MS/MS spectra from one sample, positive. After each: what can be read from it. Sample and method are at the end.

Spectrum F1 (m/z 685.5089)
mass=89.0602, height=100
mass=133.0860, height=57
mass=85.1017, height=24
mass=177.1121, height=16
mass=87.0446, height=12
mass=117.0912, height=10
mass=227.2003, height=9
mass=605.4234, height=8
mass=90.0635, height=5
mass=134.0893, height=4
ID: Ion C35H73O12+, likely [M+H]+ of C35H72O12; structure open. Class: Organooxygen compounds. A better scan would help confirm this. Confidence 0.87. Eluted at 332 s.
Annotated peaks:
85.1017 = C6H13+
87.0446 = C4H7O2+
89.0602 = C4H9O2+
117.0912 = C6H13O2+
133.0860 = C6H13O3+
177.1121 = C8H17O4+
227.2003 = C14H27O2+
605.4234 = C32H61O10+ (C3H12O2 lost)
Candidates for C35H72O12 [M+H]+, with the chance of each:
CCCCCCCCCCCCCOCCOCCOCCOCCOCCOCCOCCOCCOCCOCCOCCO (0.30)
CC(C)CCCCCCCCCCOCCOCCOCCOCCOCCOCCOCCOCCOCCOCCOCCO (0.07)
none of these (0.63)

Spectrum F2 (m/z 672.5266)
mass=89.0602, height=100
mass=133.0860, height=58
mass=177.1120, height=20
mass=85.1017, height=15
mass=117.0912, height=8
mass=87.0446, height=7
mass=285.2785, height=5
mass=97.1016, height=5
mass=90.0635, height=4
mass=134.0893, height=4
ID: Ion C34H74NO11+, likely [M+NH4]+ of C34H70O11; structure open. Class: Organooxygen compounds. Confidence 0.89. Eluted at 344 s.
Annotated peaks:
85.1017 = C6H13+
87.0446 = C4H7O2+
89.0602 = C4H9O2+
97.1016 = C7H13+
117.0912 = C6H13O2+
133.0860 = C6H13O3+
177.1120 = C8H17O4+
285.2785 = C18H37O2+
Candidates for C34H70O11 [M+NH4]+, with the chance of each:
CCCCCCCCCCCCCCOCCOCCOCCOCCOCCOCCOCCOCCOCCOCCO (0.28)
CCCCCCCCCCCCC(C)OCCOCCOCCOCCOCCOCCOCCOCCOCCOCCO (in silico) (0.05)
none of these (0.67)

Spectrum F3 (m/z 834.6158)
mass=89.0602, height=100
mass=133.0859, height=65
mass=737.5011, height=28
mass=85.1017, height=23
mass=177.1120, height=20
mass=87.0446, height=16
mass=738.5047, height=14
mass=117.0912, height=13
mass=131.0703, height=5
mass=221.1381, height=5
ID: [M+NH4]+ of C41H84O15; a weak lead is CCCCCCCCCCCCCOCCOCCOCCOCCOCCOCCOCCOCCOCCOCCOCCOCCOCCOCCO or something close to it. Class: Organooxygen compounds. Confidence 0.51. Eluted at 328 s.
Annotated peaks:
85.1017 = C6H13+
87.0446 = C4H7O2+
89.0602 = C4H9O2+
117.0912 = C6H13O2+
131.0703 = C6H11O3+
133.0859 = C6H13O3+
177.1120 = C8H17O4+
221.1381 = C10H21O5+
Candidates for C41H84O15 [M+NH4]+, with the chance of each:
CCCCCCCCCCCCCOCCOCCOCCOCCOCCOCCOCCOCCOCCOCCOCCOCCOCCOCCO (0.37)
CC(C)CCCCCCCCCCOCCOCCOCCOCCOCCOCCOCCOCCOCCOCCOCCOCCOCCOCCO (0.05)
none of these (0.58)

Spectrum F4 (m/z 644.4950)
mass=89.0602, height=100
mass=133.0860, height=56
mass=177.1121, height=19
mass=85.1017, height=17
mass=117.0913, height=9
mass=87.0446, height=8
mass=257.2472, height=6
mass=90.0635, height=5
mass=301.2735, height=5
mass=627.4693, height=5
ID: [M+NH4]+ of C32H66O11; a weak lead is CCCCCCCCCCCCOCCOCCOCCOCCOCCOCCOCCOCCOCCOCCO or something close to it. Class: Organooxygen compounds. Confidence 0.66. Eluted at 330 s.
Annotated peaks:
85.1017 = C6H13+
87.0446 = C4H7O2+
89.0602 = C4H9O2+
117.0913 = C6H13O2+
133.0860 = C6H13O3+
177.1121 = C8H17O4+
257.2472 = C16H33O2+
301.2735 = C18H37O3+
627.4693 = C32H67O11+ (NH3 lost)
Candidates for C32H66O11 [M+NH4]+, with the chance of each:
CCCCCCCCCCCCOCCOCCOCCOCCOCCOCCOCCOCCOCCOCCO (0.66)
CC(C)CC(C)CC(CC(C)C)OCCOCCOCCOCCOCCOCCOCCOCCOCCOCCO (0.03)
none of these (0.31)

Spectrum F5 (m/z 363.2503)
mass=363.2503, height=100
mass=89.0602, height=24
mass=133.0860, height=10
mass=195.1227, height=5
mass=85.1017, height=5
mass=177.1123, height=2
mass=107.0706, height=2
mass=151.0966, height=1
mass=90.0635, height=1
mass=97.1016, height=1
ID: Ion C20H36NaO4+, likely [M+Na]+ of C20H36O4; structure open. Confidence 0.75. Eluted at 332 s.
Annotated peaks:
85.1017 = C6H13+
107.0706 = C4H11O3+
151.0966 = C6H15O4+
363.2503 = C20H36NaO4+ (precursor)
Candidates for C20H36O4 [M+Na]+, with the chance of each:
1,4-dioxacyclodocosane-5,22-dione, O=C1CCCCCCCCCCCCCCCCC(=O)OCCO1 (0.07)
none of these (0.93)

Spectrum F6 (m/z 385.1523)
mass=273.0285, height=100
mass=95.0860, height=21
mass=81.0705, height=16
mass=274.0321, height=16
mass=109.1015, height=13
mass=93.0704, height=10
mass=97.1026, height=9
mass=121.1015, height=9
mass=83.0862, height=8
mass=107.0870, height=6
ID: Small ions: 121.1015 C9H13+, 109.1015 C8H13+, 95.0860 C7H11+, 93.0704 C7H9+, 83.0862 C6H11+, 81.0705 C6H9+. Ranked ion formulas (unconfirmed): C22H20F3N2O+, score 0.23. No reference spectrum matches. Eluted at 339 s.

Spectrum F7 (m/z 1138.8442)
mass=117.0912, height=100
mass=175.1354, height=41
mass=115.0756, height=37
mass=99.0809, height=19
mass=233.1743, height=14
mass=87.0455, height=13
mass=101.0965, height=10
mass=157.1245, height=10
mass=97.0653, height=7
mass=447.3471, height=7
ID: Ion formula probably C57H120NO20+. Confidence 0.82. Eluted at 343 s.
Annotated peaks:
97.0653 = C6H9O+
99.0809 = C6H11O+
101.0965 = C6H13O+
115.0756 = C6H11O2+
117.0912 = C6H13O2+
175.1354 = C12H17N+•
233.1743 = C12H25O4+
447.3471 = C28H47O4+

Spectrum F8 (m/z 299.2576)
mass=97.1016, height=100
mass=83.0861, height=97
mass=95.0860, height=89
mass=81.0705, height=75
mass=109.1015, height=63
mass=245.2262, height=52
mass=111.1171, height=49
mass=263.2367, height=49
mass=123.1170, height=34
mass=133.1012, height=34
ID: Ion C18H35O3+, likely [M+H]+ of C18H34O3; structure open. Confidence 0.81. Eluted at 336 s.
Annotated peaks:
81.0705 = C6H9+
83.0861 = C6H11+
95.0860 = C7H11+
97.1016 = C7H13+
109.1015 = C8H13+
111.1171 = C8H15+
123.1170 = C9H15+
133.1012 = C10H13+
245.2262 = C18H29+ (3 H2O lost)
263.2367 = C18H31O+ (2 H2O lost)
Candidates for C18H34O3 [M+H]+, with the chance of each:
FA 18:1+1O, CCCCCCCCC1OC1CCCCCCCC(=O)O (0.31)
10-Oxooctadecanoic acid, CCCCCCCCC(=O)CCCCCCCCC(=O)O (0.05)
12-Oxooctadecanoic acid, CCCCCCC(=O)CCCCCCCCCCC(=O)O (0.04)
none of these (0.60)

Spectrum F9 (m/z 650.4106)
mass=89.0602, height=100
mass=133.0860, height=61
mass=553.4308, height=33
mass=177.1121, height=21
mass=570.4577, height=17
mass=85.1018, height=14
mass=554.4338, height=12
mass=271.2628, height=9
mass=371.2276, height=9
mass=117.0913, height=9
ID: [M+NH4]+ of C29H60O12S; a weak lead is CCCCCCCCCCCCCOCCOCCOCCOCCOCCOCCOCCOCCOS(=O)(=O)O or something close to it. Class: Organic sulfuric acids and derivatives. Confidence 0.51. Eluted at 345 s.
Annotated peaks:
85.1018 = C6H13+
89.0602 = C4H9O2+
117.0913 = C6H13O2+
133.0860 = C6H13O3+
177.1121 = C8H17O4+
271.2628 = C17H35O2+
371.2276 = C16H35O9+
553.4308 = C29H61O9+ (H3NO3S lost)
Candidates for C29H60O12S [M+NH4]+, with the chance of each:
CCCCCCCCCCCCCOCCOCCOCCOCCOCCOCCOCCOCCOS(=O)(=O)O (0.40)
none of these (0.60)

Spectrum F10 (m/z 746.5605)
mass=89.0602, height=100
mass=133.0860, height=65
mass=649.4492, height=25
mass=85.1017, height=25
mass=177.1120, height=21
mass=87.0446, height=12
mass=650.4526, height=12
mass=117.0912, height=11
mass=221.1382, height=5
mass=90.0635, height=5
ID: [M+NH4]+ of C37H76O13; a weak lead is CCCCCCCCCCCCCOCCOCCOCCOCCOCCOCCOCCOCCOCCOCCOCCOCCO or something close to it. Confidence 0.51. Eluted at 329 s.
Annotated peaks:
85.1017 = C6H13+
87.0446 = C4H7O2+
89.0602 = C4H9O2+
117.0912 = C6H13O2+
133.0860 = C6H13O3+
177.1120 = C8H17O4+
221.1382 = C10H21O5+
Candidates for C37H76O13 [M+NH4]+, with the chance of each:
CCCCCCCCCCCCCOCCOCCOCCOCCOCCOCCOCCOCCOCCOCCOCCOCCO (0.37)
CC(C)CCCCCCCCCCOCCOCCOCCOCCOCCOCCOCCOCCOCCOCCOCCOCCO (0.04)
none of these (0.59)

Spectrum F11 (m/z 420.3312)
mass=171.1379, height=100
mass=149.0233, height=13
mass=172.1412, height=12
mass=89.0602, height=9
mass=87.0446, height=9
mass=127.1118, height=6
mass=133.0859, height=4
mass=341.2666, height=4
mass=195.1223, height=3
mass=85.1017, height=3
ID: Ion C22H46NO6+, likely [M+NH4]+ of C22H42O6; structure open. Confidence 0.86. Eluted at 345 s.
Annotated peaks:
87.0446 = C4H7O2+
127.1118 = C8H15O+
171.1379 = C10H19O2+
Candidates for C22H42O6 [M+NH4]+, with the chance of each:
2-[2-(2-octanoyloxyethoxy)ethoxy]ethyl octanoate, CCCCCCCC(=O)OCCOCCOCCOC(=O)CCCCCCC (0.18)
Triethylene glycol bis(2-ethylhexanoate), CCCCC(CC)C(=O)OCCOCCOCCOC(=O)C(CC)CCCC (0.05)
Span 40, CCCCCCCCCCCCCCCC(=O)OCC(O)C1OCC(O)C1O (0.04)
none of these (0.73)

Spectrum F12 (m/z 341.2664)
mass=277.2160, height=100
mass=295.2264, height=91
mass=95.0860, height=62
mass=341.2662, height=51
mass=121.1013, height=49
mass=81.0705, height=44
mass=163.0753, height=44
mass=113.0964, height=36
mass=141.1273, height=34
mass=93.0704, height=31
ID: Small ions: 121.1013 C9H13+, 113.0964 C7H13O+, 95.0860 C7H11+, 93.0704 C7H9+, 81.0705 C6H9+. No formula scored well. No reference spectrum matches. Eluted at 332 s.

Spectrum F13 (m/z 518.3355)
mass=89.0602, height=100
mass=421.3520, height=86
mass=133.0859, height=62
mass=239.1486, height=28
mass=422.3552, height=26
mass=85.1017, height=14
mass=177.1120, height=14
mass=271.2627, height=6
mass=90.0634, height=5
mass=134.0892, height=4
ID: [M+NH4]+ of C23H48O9S; a weak lead is CCCCCCCCCCCCCOCCOCCOCCOCCOCCOS(=O)(=O)O or something close to it. Class: Organic sulfuric acids and derivatives. Confidence 0.70. Eluted at 341 s.
Annotated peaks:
85.1017 = C6H13+
89.0602 = C4H9O2+
133.0859 = C6H13O3+
177.1120 = C8H17O4+
239.1486 = C10H23O6+
271.2627 = C17H35O2+
421.3520 = C23H49O6+ (H3NO3S lost)
Candidates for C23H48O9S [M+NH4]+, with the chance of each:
CCCCCCCCCCCCCOCCOCCOCCOCCOCCOS(=O)(=O)O (0.70)
none of these (0.30)

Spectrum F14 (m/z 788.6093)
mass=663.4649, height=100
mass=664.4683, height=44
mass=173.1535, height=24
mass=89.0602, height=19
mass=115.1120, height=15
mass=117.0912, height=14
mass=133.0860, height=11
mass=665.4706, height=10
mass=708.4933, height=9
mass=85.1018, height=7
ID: Ion C40H86NO13+, likely [M+NH4]+ of C40H82O13; structure open. Much of the strong signal is not assigned to this ion. Eluted at 347 s.

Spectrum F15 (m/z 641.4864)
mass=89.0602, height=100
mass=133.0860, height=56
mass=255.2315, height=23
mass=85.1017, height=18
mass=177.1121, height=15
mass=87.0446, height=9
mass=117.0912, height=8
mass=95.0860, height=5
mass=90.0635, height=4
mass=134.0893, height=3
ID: Ion C33H69O11+, likely [M+H]+ of C33H68O11; structure open. A better scan would help confirm this. Confidence 0.81. Eluted at 335 s.
Annotated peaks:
85.1017 = C6H13+
87.0446 = C4H7O2+
89.0602 = C4H9O2+
95.0860 = C7H11+
117.0912 = C6H13O2+
133.0860 = C6H13O3+
177.1121 = C8H17O4+
255.2315 = C16H31O2+
Candidates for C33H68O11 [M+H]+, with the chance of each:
C13-Alcohol-10-ethoxylate, CCCCCCCCCCCCCOCCOCCOCCOCCOCCOCCOCCOCCOCCOCCO (0.27)
none of these (0.73)

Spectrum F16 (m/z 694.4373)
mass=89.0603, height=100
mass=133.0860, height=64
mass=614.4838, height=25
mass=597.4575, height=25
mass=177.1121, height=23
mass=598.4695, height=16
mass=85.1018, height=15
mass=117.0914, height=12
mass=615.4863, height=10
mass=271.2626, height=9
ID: [M+NH4]+ of C31H64O13S; a weak lead is CCCCCCCCCCCCCOCCOCCOCCOCCOCCOCCOCCOCCOCCOS(=O)(=O)O or something close to it. Confidence 0.50. Eluted at 347 s.
Annotated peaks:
85.1018 = C6H13+
89.0603 = C4H9O2+
117.0914 = C6H13O2+
133.0860 = C6H13O3+
177.1121 = C8H17O4+
271.2626 = C17H35O2+
597.4575 = C31H65O10+ (H3NO3S lost)
Candidates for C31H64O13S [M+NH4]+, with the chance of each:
CCCCCCCCCCCCCOCCOCCOCCOCCOCCOCCOCCOCCOCCOS(=O)(=O)O (0.35)
none of these (0.65)

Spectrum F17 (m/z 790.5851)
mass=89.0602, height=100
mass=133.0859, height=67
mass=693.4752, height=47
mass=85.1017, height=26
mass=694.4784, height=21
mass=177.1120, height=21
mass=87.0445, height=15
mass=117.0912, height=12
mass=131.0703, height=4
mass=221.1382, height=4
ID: [M+NH4]+ of C39H80O14; a weak lead is CCCCCCCCCCCCCOCCOCCOCCOCCOCCOCCOCCOCCOCCOCCOCCOCCOCCO or something close to it. Class: Organooxygen compounds. Confidence 0.52. Eluted at 328 s.
Annotated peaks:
85.1017 = C6H13+
87.0445 = C4H7O2+
89.0602 = C4H9O2+
117.0912 = C6H13O2+
131.0703 = C6H11O3+
133.0859 = C6H13O3+
177.1120 = C8H17O4+
221.1382 = C10H21O5+
Candidates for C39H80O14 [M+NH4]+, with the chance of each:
CCCCCCCCCCCCCOCCOCCOCCOCCOCCOCCOCCOCCOCCOCCOCCOCCOCCO (0.34)
CC(C)CCCCCCCCCCOCCOCCOCCOCCOCCOCCOCCOCCOCCOCCOCCOCCOCCO (0.05)
none of these (0.61)

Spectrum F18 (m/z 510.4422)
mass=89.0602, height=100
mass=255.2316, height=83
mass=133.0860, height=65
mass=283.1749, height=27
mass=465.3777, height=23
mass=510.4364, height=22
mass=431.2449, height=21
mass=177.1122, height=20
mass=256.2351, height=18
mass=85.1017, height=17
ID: Small ions: 133.0860 C6H13O3+, 89.0602 C4H9O2+, 85.1017 C6H13+. Possible markers: 133.0860 (polyethylene glycol unit), 89.0602 (polyethylene glycol unit). No formula scored well. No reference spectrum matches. Eluted at 340 s.

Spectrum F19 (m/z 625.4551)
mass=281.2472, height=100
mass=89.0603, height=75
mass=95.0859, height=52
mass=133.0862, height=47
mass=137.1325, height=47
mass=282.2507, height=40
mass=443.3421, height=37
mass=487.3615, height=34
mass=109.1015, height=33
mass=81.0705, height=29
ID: Small ions: 137.1325 C10H17+, 133.0862 C6H13O3+, 109.1015 C8H13+, 95.0859 C7H11+, 89.0603 C4H9O2+, 81.0705 C6H9+. Possible markers: 133.0862 (polyethylene glycol unit), 89.0603 (polyethylene glycol unit). No formula scored well. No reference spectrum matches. Eluted at 343 s.

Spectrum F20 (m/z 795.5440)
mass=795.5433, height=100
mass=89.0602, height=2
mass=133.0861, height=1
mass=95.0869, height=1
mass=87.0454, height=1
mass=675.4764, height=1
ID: Ion C39H80NaO14+, likely [M+Na]+ of C39H80O14; structure open. Class: Organooxygen compounds. This ion alone may not settle the call. Confidence 0.78. Eluted at 332 s.
Annotated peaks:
89.0602 = C4H9O2+
133.0861 = C6H13O3+
795.5433 = C39H80NaO14+ (precursor)

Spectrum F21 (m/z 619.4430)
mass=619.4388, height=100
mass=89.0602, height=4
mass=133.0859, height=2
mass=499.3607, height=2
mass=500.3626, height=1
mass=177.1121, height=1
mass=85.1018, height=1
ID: Small ions: 133.0859 C6H13O3+, 89.0602 C4H9O2+, 85.1018 C6H13+. Possible markers: 133.0859 (polyethylene glycol unit), 89.0602 (polyethylene glycol unit). No formula scored well. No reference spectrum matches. Eluted at 330 s.

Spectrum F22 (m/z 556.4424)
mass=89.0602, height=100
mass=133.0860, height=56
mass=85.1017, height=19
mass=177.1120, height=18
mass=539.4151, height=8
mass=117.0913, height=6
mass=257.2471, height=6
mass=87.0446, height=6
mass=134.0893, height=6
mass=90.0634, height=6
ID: [M+NH4]+ of C28H58O9; a weak lead is Octaethylene glycol monododecyl ether, CCCCCCCCCCCCOCCOCCOCCOCCOCCOCCOCCOCCO or something close to it. Confidence 0.58. Eluted at 333 s.
Annotated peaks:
85.1017 = C6H13+
87.0446 = C4H7O2+
89.0602 = C4H9O2+
117.0913 = C6H13O2+
133.0860 = C6H13O3+
177.1120 = C8H17O4+
257.2471 = C16H33O2+
539.4151 = C28H59O9+ (NH3 lost)
Candidates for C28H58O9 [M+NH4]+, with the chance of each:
Octaethylene glycol monododecyl ether, CCCCCCCCCCCCOCCOCCOCCOCCOCCOCCOCCOCCO (0.58)
none of these (0.42)

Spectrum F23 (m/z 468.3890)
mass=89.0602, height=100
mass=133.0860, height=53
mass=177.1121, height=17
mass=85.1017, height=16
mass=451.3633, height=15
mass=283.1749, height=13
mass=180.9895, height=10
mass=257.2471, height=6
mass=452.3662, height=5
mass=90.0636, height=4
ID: Ion C24H54NO7+, likely [M+NH4]+ of C24H50O7; structure open. Class: Organooxygen compounds. Confidence 0.80. Eluted at 333 s.
Annotated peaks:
85.1017 = C6H13+
257.2471 = C16H33O2+
283.1749 = C12H27O7+
451.3633 = C24H51O7+ (NH3 lost)
Candidates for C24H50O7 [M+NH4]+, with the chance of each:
Hexaethylene glycol monododecyl ether, CCCCCCCCCCCCOCCOCCOCCOCCOCCOCCO (0.38)
CCCCCCCCCCC(C)OCCOCCOCCOCCOCCOCCO (in silico) (0.05)
none of these (0.57)

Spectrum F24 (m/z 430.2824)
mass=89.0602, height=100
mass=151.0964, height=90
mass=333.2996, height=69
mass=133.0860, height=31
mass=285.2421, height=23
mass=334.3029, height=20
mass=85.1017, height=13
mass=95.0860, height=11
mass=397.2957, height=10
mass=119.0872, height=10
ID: [M+NH4]+ of C19H40O7S; a weak lead is 2-[2-(2-tridecoxyethoxy)ethoxy]ethyl hydrogen sulfate, CCCCCCCCCCCCCOCCOCCOCCOS(=O)(=O)O or something close to it. Class: Organic sulfuric acids and derivatives. Confidence 0.69. Eluted at 339 s.
Annotated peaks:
85.1017 = C6H13+
89.0602 = C4H9O2+
95.0860 = C7H11+
133.0860 = C6H13O3+
151.0964 = C6H15O4+
285.2421 = C17H33O3+
333.2996 = C19H41O4+ (H3NO3S lost)
Candidates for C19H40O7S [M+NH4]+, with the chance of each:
2-[2-(2-tridecoxyethoxy)ethoxy]ethyl hydrogen sulfate, CCCCCCCCCCCCCOCCOCCOCCOS(=O)(=O)O (0.69)
none of these (0.31)

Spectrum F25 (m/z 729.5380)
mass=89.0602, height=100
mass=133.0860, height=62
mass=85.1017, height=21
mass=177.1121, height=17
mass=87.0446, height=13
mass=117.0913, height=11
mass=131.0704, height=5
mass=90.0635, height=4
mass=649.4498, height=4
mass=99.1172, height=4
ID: Ion C37H77O13+, likely [M+H]+ of C37H76O13; structure open. A better scan would help confirm this. Confidence 0.88. Eluted at 333 s.
Annotated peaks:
85.1017 = C6H13+
87.0446 = C4H7O2+
89.0602 = C4H9O2+
117.0913 = C6H13O2+
131.0704 = C6H11O3+
133.0860 = C6H13O3+
177.1121 = C8H17O4+
649.4498 = C34H65O11+ (C3H12O2 lost)
Candidates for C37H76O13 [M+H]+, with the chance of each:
CCCCCCCCCCCCCOCCOCCOCCOCCOCCOCCOCCOCCOCCOCCOCCOCCO (0.29)
CC(C)CCCCCCCCCCOCCOCCOCCOCCOCCOCCOCCOCCOCCOCCOCCOCCO (0.05)
CCCCCCC(CCCCC)COCCOCCOCCOCCOCCOCCOCCOCCOCCOCCOCCOCCO (0.04)
CCCCCCCC(CCCCC)OCCOCCOCCOCCOCCOCCOCCOCCOCCOCCOCCOCCO (0.04)
none of these (0.58)

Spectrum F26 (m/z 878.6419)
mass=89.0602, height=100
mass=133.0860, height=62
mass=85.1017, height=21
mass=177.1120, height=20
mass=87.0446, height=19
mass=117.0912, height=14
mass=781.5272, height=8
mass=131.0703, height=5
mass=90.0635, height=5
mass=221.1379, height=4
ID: Ion C43H92NO16+, likely [M+NH4]+ of C43H88O16; structure open. Confidence 0.71. Eluted at 330 s.
Annotated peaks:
85.1017 = C6H13+
87.0446 = C4H7O2+
89.0602 = C4H9O2+
117.0912 = C6H13O2+
131.0703 = C6H11O3+
133.0860 = C6H13O3+
177.1120 = C8H17O4+
221.1379 = C10H21O5+
Candidates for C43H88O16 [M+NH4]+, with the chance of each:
CCCCCCCCCCCCCOCCOCCOCCOCCOCCOCCOCCOCCOCCOCCOCCOCCOCCOCCOCCO (0.36)
CC(C)CCCCCCCCCCOCCOCCOCCOCCOCCOCCOCCOCCOCCOCCOCCOCCOCCOCCOCCO (0.07)
none of these (0.57)

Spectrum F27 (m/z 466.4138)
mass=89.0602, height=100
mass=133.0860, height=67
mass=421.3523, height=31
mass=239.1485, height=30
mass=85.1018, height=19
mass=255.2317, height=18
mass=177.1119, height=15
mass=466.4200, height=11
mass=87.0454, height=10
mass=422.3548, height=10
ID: Small ions: 133.0860 C6H13O3+, 89.0602 C4H9O2+, 85.1018 C6H13+. Possible markers: 133.0860 (polyethylene glycol unit), 89.0602 (polyethylene glycol unit). No formula scored well. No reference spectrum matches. Eluted at 341 s.

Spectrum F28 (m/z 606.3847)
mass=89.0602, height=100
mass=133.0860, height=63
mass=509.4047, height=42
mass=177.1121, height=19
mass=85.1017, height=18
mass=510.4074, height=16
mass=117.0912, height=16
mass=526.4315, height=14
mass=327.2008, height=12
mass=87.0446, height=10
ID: Ion C27H60NO11S+, likely [M+NH4]+ of C27H56O11S; structure open. Class: Organic sulfuric acids and derivatives. Confidence 0.90. Eluted at 345 s.
Annotated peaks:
85.1017 = C6H13+
87.0446 = C4H7O2+
89.0602 = C4H9O2+
117.0912 = C6H13O2+
133.0860 = C6H13O3+
177.1121 = C8H17O4+
327.2008 = C14H31O8+
509.4047 = C27H57O8+ (H3NO3S lost)
Candidates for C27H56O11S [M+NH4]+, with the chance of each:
CCCCCCCCCCCCCOCCOCCOCCOCCOCCOCCOCCOS(=O)(=O)O (0.47)
none of these (0.53)

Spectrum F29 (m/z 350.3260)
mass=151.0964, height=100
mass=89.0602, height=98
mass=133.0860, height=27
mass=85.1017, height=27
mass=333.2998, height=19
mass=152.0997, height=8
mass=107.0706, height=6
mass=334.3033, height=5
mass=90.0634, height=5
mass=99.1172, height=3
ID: [M+NH4]+ of C19H40O4; a weak lead is 2-[2-(2-tridecoxyethoxy)ethoxy]ethanol, CCCCCCCCCCCCCOCCOCCOCCO or something close to it. Class: Organooxygen compounds. Confidence 0.56. Eluted at 337 s.
Annotated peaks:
85.1017 = C6H13+
107.0706 = C4H11O3+
151.0964 = C6H15O4+
333.2998 = C19H41O4+ (NH3 lost)
Candidates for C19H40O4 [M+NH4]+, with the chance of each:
2-[2-(2-tridecoxyethoxy)ethoxy]ethanol, CCCCCCCCCCCCCOCCOCCOCCO (0.56)
2-[2-[2-(11-methyldodecoxy)ethoxy]ethoxy]ethanol, CC(C)CCCCCCCCCCOCCOCCOCCO (0.07)
none of these (0.37)

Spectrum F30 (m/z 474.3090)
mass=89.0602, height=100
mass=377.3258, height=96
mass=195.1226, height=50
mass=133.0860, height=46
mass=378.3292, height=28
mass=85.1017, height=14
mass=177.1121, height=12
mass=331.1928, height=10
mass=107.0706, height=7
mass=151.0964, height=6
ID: [M+NH4]+ of C21H44O8S; a weak lead is CCCCCCCCCCCCCOCCOCCOCCOCCOS(=O)(=O)O or something close to it. Class: Organic sulfuric acids and derivatives. Confidence 0.62. Eluted at 339 s.
Annotated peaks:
85.1017 = C6H13+
89.0602 = C4H9O2+
107.0706 = C4H11O3+
133.0860 = C6H13O3+
151.0964 = C6H15O4+
177.1121 = C8H17O4+
195.1226 = C8H19O5+
377.3258 = C21H45O5+ (H3NO3S lost)
Candidates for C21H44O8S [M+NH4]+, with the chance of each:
CCCCCCCCCCCCCOCCOCCOCCOCCOS(=O)(=O)O (0.62)
none of these (0.38)

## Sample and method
Listed for the study as a whole: Homo sapiens, environmental samples
Instrument: Orbitrap (Q-Exactive)
Study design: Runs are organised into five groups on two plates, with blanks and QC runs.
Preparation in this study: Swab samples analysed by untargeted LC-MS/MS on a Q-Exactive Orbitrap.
Material: swab
